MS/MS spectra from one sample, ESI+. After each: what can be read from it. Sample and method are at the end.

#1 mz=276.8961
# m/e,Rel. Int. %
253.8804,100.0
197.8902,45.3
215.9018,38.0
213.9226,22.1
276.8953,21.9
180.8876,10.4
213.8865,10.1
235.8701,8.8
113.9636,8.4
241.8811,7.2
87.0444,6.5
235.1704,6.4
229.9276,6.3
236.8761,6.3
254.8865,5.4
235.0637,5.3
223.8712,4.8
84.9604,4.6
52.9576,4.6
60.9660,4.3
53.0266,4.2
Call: Likely inorganic or metal-containing ion. (p = 0.80). Observed at 2.0 min.

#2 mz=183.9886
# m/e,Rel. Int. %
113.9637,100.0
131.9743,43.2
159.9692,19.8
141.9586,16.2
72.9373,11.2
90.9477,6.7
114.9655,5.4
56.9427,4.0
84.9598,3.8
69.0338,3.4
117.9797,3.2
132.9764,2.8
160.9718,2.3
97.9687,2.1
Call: Likely inorganic or metal-containing ion. (p = 0.80). Observed at 0.5 min.

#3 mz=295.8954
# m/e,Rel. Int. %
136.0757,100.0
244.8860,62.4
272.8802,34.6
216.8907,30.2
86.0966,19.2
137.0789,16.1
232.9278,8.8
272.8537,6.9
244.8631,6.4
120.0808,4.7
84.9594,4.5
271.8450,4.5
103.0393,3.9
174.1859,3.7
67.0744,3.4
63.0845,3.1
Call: Likely inorganic or metal-containing ion. A better scan would help confirm this. (p = 0.78). Observed at 1.3 min.

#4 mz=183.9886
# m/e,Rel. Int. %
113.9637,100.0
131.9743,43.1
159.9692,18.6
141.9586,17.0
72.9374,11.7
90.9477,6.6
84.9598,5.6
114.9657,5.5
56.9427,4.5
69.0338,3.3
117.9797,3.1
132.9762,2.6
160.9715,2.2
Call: Likely inorganic or metal-containing ion. (p = 0.80). Observed at 2.1 min.

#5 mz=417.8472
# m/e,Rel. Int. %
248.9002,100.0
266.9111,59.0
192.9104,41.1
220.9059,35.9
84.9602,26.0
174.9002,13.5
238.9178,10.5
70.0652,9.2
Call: Likely inorganic or metal-containing ion. (p = 0.80). Observed at 1.3 min.

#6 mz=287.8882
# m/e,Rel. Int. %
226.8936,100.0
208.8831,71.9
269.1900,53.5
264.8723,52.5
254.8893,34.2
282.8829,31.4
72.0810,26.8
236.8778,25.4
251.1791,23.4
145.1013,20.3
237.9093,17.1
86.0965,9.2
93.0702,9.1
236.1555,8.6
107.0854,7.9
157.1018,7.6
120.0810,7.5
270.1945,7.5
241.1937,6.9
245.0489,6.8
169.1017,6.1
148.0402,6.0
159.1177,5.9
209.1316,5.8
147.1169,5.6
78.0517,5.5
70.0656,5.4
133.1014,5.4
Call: Likely inorganic or metal-containing ion. (p = 0.80). Observed at 2.6 min.

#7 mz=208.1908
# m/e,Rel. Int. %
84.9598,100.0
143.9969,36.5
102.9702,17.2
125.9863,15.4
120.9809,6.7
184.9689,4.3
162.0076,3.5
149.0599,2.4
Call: Ion formula probably C10H26NO3+. The call may need more than this one scan. Some main peaks are unassigned, so the spectrum may be mixed. Observed at 3.1 min.

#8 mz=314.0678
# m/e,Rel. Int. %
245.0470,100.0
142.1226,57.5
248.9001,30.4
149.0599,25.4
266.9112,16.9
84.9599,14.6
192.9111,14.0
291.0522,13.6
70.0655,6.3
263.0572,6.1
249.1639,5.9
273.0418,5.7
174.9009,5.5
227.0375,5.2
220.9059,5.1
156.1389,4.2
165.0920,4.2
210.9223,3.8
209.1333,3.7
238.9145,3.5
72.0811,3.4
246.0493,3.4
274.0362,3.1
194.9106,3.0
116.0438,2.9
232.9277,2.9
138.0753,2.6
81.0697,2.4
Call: Small ions: 70.0655 C4H8N+. No confident formula. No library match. Observed at 3.0 min.

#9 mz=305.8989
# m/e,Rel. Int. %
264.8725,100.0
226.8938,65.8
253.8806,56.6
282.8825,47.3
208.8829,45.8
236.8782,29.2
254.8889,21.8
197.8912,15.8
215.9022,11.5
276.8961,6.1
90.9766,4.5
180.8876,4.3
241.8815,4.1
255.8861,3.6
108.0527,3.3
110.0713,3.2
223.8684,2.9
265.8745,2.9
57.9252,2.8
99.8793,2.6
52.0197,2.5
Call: Likely inorganic or metal-containing ion. (p = 0.80). Observed at 0.8 min.

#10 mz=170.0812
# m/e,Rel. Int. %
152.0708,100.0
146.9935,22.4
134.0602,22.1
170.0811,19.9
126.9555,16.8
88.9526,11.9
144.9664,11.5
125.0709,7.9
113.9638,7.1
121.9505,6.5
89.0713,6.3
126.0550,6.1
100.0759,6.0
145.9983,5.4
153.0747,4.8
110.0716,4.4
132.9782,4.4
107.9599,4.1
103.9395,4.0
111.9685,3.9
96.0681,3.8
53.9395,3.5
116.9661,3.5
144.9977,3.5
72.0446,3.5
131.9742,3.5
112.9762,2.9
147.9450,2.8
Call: Neutral losses: H2O to 152.0708, 2 H2O to 134.0602. Likely formula C8H11NO3 ([M+H]+, ion C8H12NO3+). (p = 0.90). Observed at 0.4 min.
Chance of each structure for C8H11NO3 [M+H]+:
0.36 pyridoxine, Cc1ncc(CO)c(CO)c1O
0.64 none of these

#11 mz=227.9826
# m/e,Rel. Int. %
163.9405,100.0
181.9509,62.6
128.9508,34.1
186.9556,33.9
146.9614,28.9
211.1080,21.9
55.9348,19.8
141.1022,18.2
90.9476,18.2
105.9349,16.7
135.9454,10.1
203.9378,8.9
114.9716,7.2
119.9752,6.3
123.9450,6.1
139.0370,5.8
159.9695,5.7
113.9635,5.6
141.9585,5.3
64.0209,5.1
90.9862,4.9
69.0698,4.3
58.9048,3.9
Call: Likely inorganic or metal-containing ion. (p = 0.80). Observed at 1.8 min.

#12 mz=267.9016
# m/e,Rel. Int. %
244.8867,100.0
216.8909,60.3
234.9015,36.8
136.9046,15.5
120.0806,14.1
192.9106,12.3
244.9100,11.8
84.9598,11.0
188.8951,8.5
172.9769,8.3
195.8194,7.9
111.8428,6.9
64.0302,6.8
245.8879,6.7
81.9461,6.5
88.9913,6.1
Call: Likely inorganic or metal-containing ion. (p = 0.80). Observed at 1.4 min.

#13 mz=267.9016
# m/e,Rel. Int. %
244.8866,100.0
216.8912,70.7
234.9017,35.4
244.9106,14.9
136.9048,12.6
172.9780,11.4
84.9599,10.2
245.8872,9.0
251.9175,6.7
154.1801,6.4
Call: Likely inorganic or metal-containing ion. (p = 0.80). Observed at 1.7 min.

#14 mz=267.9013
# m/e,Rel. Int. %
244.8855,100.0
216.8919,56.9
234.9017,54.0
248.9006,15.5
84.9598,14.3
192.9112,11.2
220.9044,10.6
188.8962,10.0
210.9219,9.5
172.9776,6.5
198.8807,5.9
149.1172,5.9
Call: Likely inorganic or metal-containing ion. (p = 0.80). Observed at 0.2 min.

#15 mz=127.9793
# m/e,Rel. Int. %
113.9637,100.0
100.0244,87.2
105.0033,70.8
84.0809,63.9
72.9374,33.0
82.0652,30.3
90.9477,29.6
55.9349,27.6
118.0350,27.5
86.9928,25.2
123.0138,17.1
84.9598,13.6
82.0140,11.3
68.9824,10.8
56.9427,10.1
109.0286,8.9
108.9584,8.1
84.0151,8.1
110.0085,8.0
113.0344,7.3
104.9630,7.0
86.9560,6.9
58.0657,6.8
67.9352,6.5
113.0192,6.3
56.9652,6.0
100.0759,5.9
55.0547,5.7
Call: Likely inorganic or metal-containing ion. (p = 0.80). Observed at 0.3 min.

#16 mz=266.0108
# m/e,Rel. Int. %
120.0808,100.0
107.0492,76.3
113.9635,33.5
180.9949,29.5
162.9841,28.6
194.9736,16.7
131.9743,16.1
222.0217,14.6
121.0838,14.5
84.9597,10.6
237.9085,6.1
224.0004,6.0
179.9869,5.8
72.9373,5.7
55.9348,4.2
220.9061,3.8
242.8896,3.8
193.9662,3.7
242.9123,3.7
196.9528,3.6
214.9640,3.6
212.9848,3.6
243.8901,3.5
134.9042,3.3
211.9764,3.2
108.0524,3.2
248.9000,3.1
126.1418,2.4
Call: Neutral losses: CO2 to 222.0217. Small ions: 107.0492 C7H7O+. No confident formula. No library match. Observed at 1.4 min.

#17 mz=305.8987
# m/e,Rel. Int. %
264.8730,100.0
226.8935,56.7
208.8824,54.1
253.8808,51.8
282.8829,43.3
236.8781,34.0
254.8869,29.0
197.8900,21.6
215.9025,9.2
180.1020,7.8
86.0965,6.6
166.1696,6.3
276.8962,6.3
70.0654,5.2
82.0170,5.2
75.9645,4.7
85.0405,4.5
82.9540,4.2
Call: Likely inorganic or metal-containing ion. (p = 0.80). Observed at 2.2 min.

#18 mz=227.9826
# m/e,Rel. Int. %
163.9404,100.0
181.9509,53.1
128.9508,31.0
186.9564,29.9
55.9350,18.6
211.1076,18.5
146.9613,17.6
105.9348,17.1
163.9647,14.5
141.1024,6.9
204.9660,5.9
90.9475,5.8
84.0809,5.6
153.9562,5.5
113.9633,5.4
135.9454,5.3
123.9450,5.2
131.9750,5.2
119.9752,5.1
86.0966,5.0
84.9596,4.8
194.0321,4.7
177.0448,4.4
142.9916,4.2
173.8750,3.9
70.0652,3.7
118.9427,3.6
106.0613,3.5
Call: Likely inorganic or metal-containing ion. (p = 0.80). Observed at 2.3 min.

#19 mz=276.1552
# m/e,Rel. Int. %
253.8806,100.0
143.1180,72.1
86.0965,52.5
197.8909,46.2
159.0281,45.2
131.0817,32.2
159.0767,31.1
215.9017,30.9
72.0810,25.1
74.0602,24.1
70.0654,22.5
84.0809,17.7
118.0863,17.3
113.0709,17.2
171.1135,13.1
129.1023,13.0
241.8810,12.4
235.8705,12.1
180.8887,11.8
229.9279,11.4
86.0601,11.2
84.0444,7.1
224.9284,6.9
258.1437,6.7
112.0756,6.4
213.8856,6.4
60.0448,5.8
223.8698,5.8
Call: Likely formula C11H21N3O5 ([M+H]+, ion C11H22N3O5+). A better scan would help confirm this. (p = 0.90). Observed at 0.4 min.
Chance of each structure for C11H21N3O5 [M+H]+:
0.08 Gly-Ile-Ser, CCC(C)C(NC(=O)CN)C(=O)NC(CO)C(=O)O
0.03 Gly-Val-Thr, CC(C)C(NC(=O)CN)C(=O)NC(C(=O)O)C(C)O
0.03 Gly-Leu-Ser, CC(C)CC(NC(=O)CN)C(=O)NC(CO)C(=O)O
0.86 none of these

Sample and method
Organism: Mus musculus
Mass spectrometer: Q Exactive
Preparation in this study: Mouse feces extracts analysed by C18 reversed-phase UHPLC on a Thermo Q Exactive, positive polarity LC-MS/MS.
This injection: medium: high-fat diet; material: feces; genotype: wild type
Project: SEED - Fpr1
